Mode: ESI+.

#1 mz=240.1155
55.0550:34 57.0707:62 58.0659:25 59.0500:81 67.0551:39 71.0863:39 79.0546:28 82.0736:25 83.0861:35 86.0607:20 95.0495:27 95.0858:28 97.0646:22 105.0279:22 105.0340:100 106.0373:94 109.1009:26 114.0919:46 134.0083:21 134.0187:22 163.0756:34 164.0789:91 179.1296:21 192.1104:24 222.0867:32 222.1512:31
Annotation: Best ion formula, uncertain: C13H19ClNO+. A better scan would help confirm this. Retention 460 s.
Assigned peaks: m/z 55.0550 C4H7+ | m/z 57.0707 C4H9+ | m/z 58.0659 C3H8N+ | m/z 59.0500 C3H7O+ | m/z 67.0551 C5H7+ | m/z 71.0863 C5H11+ | m/z 79.0546 C6H7+ | m/z 83.0861 C6H11+ | m/z 86.0607 C4H8NO+ | m/z 95.0495 C6H7O+ | m/z 95.0858 C7H11+ | m/z 97.0646 C6H9O+ | m/z 105.0340 C7H5O+ | m/z 109.1009 C8H13+ | m/z 114.0919 C6H12NO+ | m/z 179.1296 C11H17NO+•

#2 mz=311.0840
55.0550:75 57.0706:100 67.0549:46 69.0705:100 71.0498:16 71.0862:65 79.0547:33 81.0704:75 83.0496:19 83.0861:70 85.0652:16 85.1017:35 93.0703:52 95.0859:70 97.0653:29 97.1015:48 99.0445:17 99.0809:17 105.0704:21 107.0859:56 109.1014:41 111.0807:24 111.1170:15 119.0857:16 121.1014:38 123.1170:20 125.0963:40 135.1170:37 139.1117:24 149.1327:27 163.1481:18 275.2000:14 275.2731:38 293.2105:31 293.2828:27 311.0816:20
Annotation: Fragments with one fitting formula: 119.0857 C9H11+, 109.1014 C8H13+, 107.0859 C8H11+, 105.0704 C8H9+, 97.1015 C7H13+, 95.0859 C7H11+, 93.0703 C7H9+, 85.1017 C6H13+, 83.0861 C6H11+, 81.0704 C6H9+, 79.0547 C6H7+, 71.0862 C5H11+, 71.0498 C4H7O+, 69.0705 C5H9+, 67.0549 C5H7+, 57.0706 C4H9+, 55.0550 C4H7+. Candidate ion formulas, none certain: C19H16ClO2+ (92% of fragment height); C18H16O3P+ (92% of fragment height). Retention 461 s.

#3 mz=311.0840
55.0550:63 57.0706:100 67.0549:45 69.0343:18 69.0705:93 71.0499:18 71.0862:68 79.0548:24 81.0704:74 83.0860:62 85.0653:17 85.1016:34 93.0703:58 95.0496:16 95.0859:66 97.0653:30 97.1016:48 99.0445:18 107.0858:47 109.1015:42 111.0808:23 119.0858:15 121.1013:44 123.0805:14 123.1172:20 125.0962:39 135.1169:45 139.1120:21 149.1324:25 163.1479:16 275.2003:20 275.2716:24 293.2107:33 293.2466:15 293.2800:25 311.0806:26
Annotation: Fragments with one fitting formula: 119.0858 C9H11+, 109.1015 C8H13+, 107.0858 C8H11+, 97.1016 C7H13+, 95.0859 C7H11+, 93.0703 C7H9+, 85.1016 C6H13+, 83.0860 C6H11+, 81.0704 C6H9+, 79.0548 C6H7+, 71.0862 C5H11+, 71.0499 C4H7O+, 69.0705 C5H9+, 69.0343 C4H5O+, 67.0549 C5H7+, 57.0706 C4H9+, 55.0550 C4H7+. Candidate ion formulas, none certain: C18H16O3P+ (89% of fragment height); C19H16ClO2+ (89% of fragment height). Retention 461 s.

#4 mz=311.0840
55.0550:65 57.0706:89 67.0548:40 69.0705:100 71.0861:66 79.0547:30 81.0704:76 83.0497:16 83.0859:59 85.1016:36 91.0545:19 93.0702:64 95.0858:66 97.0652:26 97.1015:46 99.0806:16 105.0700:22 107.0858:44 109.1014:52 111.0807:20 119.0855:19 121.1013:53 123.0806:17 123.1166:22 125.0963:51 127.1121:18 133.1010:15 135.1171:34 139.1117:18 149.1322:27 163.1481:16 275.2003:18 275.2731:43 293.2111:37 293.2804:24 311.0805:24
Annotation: Fragments with one fitting formula: 119.0855 C9H11+, 109.1014 C8H13+, 107.0858 C8H11+, 105.0700 C8H9+, 97.1015 C7H13+, 95.0858 C7H11+, 93.0702 C7H9+, 91.0545 C7H7+, 85.1016 C6H13+, 83.0859 C6H11+, 83.0497 C5H7O+, 81.0704 C6H9+, 79.0547 C6H7+, 71.0861 C5H11+, 69.0705 C5H9+, 67.0548 C5H7+, 57.0706 C4H9+, 55.0550 C4H7+. Candidate ion formulas, none certain: C18H16O3P+ (88% of fragment height); C19H16ClO2+ (88% of fragment height). Retention 462 s.

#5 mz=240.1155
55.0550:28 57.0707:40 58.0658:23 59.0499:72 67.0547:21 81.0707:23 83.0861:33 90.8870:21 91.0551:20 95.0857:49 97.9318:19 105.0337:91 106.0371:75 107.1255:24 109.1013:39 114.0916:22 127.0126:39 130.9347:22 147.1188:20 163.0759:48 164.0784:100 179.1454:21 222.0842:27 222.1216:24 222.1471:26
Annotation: Best ion formula, uncertain: C13H19ClNO+. A better scan would help confirm this. Retention 462 s.
Assigned peaks: m/z 55.0550 C4H7+ | m/z 57.0707 C4H9+ | m/z 58.0658 C3H8N+ | m/z 59.0499 C3H7O+ | m/z 67.0547 C5H7+ | m/z 81.0707 C6H9+ | m/z 83.0861 C6H11+ | m/z 91.0551 C7H7+ | m/z 95.0857 C7H11+ | m/z 105.0337 C7H5O+ | m/z 109.1013 C8H13+ | m/z 114.0916 C6H12NO+

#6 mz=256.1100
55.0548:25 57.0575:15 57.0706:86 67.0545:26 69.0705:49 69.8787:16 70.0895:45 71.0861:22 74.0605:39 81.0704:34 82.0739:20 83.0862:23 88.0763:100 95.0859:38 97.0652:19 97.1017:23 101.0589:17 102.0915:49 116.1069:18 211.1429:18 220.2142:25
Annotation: Best ion formula, uncertain: C13H19ClNO2+. A better scan would help confirm this. Retention 462 s.
Assigned peaks: m/z 55.0548 C4H7+ | m/z 57.0706 C4H9+ | m/z 67.0545 C5H7+ | m/z 69.0705 C5H9+ | m/z 71.0861 C5H11+ | m/z 74.0605 C3H8NO+ | m/z 81.0704 C6H9+ | m/z 83.0862 C6H11+ | m/z 88.0763 C4H10NO+ | m/z 95.0859 C7H11+ | m/z 97.0652 C6H9O+ | m/z 97.1017 C7H13+ | m/z 101.0589 C5H9O2+ | m/z 102.0915 C5H12NO+ | m/z 116.1069 C6H14NO+

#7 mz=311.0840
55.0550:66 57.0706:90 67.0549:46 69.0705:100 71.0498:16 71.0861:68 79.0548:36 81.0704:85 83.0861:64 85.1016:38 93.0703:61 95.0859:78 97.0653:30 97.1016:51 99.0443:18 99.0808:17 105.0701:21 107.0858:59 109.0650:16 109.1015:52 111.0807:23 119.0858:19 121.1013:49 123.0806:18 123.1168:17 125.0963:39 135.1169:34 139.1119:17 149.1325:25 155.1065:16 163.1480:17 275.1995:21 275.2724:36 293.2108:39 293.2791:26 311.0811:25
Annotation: Fragments with one fitting formula: 119.0858 C9H11+, 109.1015 C8H13+, 107.0858 C8H11+, 105.0701 C8H9+, 97.1016 C7H13+, 95.0859 C7H11+, 93.0703 C7H9+, 85.1016 C6H13+, 83.0861 C6H11+, 81.0704 C6H9+, 79.0548 C6H7+, 71.0861 C5H11+, 71.0498 C4H7O+, 69.0705 C5H9+, 67.0549 C5H7+, 57.0706 C4H9+, 55.0550 C4H7+. Candidate ion formulas, none certain: C19H16ClO2+ (92% of fragment height); C18H16O3P+ (92% of fragment height). Retention 462 s.

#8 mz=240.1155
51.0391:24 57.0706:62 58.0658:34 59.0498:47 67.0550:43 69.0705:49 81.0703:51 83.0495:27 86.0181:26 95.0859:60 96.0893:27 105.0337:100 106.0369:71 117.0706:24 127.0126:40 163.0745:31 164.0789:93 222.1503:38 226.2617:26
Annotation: Best ion formula, uncertain: C13H19ClNO+. A better scan would help confirm this. Retention 463 s.
Assigned peaks: m/z 57.0706 C4H9+ | m/z 58.0658 C3H8N+ | m/z 59.0498 C3H7O+ | m/z 67.0550 C5H7+ | m/z 69.0705 C5H9+ | m/z 81.0703 C6H9+ | m/z 83.0495 C5H7O+ | m/z 95.0859 C7H11+ | m/z 105.0337 C7H5O+ | m/z 117.0706 C9H9+

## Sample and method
Source given for the study: chemicals
Mass spectrometer: Q Exactive Plus
Run details: setting: Bench surface; time: 10080 min; material: carnitine; dose: 100 uM
Data set: Swabbing Project Massive Documents data
Keywords: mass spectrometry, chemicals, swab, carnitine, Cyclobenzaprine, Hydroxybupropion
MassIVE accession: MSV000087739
